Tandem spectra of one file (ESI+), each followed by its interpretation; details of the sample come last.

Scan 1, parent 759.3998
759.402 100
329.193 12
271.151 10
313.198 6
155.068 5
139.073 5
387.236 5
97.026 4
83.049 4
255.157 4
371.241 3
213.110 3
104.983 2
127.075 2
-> Small ions: 83.049 C5H7O+. Elutes at 8.7 min.

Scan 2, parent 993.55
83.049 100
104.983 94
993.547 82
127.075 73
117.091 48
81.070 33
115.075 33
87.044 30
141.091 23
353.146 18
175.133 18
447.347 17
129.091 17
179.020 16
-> Small ions: 87.044 C4H7O2+, 83.049 C5H7O+, 81.070 C6H9+. Elutes at 9.0 min.

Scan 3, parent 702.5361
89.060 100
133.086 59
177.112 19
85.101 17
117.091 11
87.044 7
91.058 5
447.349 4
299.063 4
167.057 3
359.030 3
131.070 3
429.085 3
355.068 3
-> Small ions: 89.060 C4H9O2+, 87.044 C4H7O2+, 85.101 C6H13+. Commonly read as 89.060 (polyethylene glycol unit), though other structures fit. Elutes at 11.0 min.

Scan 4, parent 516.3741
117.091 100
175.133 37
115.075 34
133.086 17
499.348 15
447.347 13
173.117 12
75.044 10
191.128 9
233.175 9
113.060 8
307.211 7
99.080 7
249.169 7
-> Small ions: 75.044 C3H7O2+. Elutes at 6.8 min.

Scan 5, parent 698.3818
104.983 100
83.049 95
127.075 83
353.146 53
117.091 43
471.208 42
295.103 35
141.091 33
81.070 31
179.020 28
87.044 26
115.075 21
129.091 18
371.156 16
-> Small ions: 87.044 C4H7O2+, 83.049 C5H7O+, 81.070 C6H9+. Elutes at 6.7 min.

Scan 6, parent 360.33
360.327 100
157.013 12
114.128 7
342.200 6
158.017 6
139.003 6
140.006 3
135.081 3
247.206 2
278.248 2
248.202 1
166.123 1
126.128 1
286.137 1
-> Small ions: 126.128 C8H16N+, 114.128 C7H16N+. Elutes at 9.7 min.

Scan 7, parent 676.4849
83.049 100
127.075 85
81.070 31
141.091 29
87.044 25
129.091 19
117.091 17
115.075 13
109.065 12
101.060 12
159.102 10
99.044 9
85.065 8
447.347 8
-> Small ions: 159.102 C8H15O3+, 87.044 C4H7O2+, 83.049 C5H7O+, 81.070 C6H9+. Elutes at 7.9 min.

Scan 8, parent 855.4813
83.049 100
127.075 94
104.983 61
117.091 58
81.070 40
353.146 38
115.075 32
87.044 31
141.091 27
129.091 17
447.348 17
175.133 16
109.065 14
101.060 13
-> Small ions: 115.075 C6H11O2+, 109.065 C7H9O+, 87.044 C4H7O2+, 83.049 C5H7O+, 81.070 C6H9+. Elutes at 8.3 min.

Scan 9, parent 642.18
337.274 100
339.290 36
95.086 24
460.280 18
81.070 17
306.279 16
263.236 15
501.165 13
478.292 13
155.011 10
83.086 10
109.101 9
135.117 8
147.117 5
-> Small ions: 135.117 C10H15+, 109.101 C8H13+, 95.086 C7H11+, 83.086 C6H11+, 81.070 C6H9+. Elutes at 10.5 min.

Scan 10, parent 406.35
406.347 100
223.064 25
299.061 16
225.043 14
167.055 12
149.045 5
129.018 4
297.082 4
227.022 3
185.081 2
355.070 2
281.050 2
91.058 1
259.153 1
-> Likely siloxane background ion. Elutes at 10.5 min.

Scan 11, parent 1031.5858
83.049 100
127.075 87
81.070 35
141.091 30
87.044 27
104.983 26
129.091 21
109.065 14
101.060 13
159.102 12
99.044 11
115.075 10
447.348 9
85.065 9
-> Small ions: 159.102 C8H15O3+, 87.044 C4H7O2+, 85.065 C5H9O+, 83.049 C5H7O+, 81.070 C6H9+. Elutes at 8.1 min.

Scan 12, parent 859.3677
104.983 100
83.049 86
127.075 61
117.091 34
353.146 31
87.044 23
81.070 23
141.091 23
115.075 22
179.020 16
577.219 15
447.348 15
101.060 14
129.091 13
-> Small ions: 87.044 C4H7O2+, 83.049 C5H7O+, 81.070 C6H9+. Elutes at 8.0 min.

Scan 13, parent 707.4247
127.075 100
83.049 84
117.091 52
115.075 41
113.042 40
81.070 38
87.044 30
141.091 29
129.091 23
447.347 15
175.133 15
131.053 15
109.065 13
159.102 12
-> Small ions: 87.044 C4H7O2+, 83.049 C5H7O+, 81.070 C6H9+. Elutes at 6.8 min.

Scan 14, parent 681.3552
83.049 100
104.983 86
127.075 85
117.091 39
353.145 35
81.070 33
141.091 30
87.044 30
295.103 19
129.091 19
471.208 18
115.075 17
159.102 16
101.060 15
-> Small ions: 87.044 C4H7O2+, 83.049 C5H7O+, 81.070 C6H9+. Elutes at 6.8 min.

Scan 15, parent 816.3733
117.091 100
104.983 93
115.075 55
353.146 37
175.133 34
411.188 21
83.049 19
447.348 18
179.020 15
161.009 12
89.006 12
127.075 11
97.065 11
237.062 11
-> Small ions: 97.065 C6H9O+, 83.049 C5H7O+. Elutes at 9.5 min.

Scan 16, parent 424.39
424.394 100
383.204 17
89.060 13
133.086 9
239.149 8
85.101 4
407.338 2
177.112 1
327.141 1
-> Small ions: 89.060 C4H9O2+, 85.101 C6H13+. Commonly read as 89.060 (polyethylene glycol unit), though other structures fit. Elutes at 10.8 min.

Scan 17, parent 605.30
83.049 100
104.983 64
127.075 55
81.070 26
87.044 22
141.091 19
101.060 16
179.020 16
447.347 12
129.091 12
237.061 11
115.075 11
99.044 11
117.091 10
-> Small ions: 87.044 C4H7O2+, 83.049 C5H7O+, 81.070 C6H9+. Elutes at 9.1 min.

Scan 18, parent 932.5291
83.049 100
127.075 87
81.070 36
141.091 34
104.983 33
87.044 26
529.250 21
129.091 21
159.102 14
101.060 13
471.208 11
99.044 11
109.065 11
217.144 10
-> Small ions: 159.102 C8H15O3+, 109.065 C7H9O+, 87.044 C4H7O2+, 83.049 C5H7O+, 81.070 C6H9+. Elutes at 7.2 min.

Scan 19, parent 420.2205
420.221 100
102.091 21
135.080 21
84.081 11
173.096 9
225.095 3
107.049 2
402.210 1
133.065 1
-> Small ions: 84.081 C5H10N+. Commonly read as 84.081 (lysine or pipecolate immonium), though other structures fit. Elutes at 7.7 min.

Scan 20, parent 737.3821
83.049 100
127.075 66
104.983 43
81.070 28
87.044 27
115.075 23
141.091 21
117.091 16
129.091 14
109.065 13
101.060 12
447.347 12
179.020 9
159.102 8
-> Small ions: 159.102 C8H15O3+, 127.075 C7H11O2+, 115.075 C6H11O2+, 87.044 C4H7O2+, 83.049 C5H7O+, 81.070 C6H9+. Elutes at 7.6 min.

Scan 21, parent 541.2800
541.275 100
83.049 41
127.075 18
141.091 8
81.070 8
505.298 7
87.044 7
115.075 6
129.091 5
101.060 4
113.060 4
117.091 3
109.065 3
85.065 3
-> Small ions: 87.044 C4H7O2+, 85.065 C5H9O+, 83.049 C5H7O+, 81.070 C6H9+. Elutes at 6.9 min.

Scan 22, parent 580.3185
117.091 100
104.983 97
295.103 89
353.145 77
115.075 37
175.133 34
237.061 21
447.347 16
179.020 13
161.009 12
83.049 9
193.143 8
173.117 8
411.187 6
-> Small ions: 83.049 C5H7O+. Elutes at 7.0 min.

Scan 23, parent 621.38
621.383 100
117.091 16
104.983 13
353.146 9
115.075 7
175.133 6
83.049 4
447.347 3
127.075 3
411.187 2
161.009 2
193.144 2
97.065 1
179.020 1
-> Small ions: 83.049 C5H7O+. Elutes at 7.6 min.

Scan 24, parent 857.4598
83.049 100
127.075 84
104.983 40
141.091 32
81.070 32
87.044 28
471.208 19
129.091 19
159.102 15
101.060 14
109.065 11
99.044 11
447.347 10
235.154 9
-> Small ions: 87.044 C4H7O2+, 81.070 C6H9+. Elutes at 6.9 min.

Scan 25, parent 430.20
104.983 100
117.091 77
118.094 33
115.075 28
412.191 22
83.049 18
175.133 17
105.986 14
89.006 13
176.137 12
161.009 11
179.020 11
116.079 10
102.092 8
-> Small ions: 102.092 C5H12NO+, 83.049 C5H7O+. Elutes at 7.5 min.

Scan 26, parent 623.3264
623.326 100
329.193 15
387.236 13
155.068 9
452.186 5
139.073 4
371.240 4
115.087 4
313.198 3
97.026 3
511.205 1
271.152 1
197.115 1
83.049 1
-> Small ions: 115.087 C5H11N2O+. Elutes at 10.7 min.

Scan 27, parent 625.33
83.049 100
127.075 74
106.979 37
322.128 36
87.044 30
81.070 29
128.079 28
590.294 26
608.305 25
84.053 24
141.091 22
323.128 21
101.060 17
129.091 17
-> Small ions: 87.044 C4H7O2+, 83.049 C5H7O+, 81.070 C6H9+. Elutes at 7.5 min.

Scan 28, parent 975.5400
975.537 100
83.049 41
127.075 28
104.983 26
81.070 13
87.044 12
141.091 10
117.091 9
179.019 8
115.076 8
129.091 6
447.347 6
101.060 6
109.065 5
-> Small ions: 141.091 C8H13O2+, 115.076 C6H11O2+, 87.044 C4H7O2+, 83.049 C5H7O+, 81.070 C6H9+. Elutes at 10.0 min.

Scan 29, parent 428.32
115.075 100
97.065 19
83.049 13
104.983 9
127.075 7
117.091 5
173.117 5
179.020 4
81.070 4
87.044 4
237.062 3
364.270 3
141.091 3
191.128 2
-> Small ions: 83.049 C5H7O+. Elutes at 8.1 min.

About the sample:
Source given for the study: environmental samples
Instrument: Q Exactive
Preparation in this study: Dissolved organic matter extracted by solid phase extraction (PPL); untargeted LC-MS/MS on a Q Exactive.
This injection: setting: coral reef incubation experiment; material: coral reef dissolved organic matter (PPL extract); extract: solid phase extraction PPL
Title: Coral reef DOM - REACTOME Hawaii 2017
MassIVE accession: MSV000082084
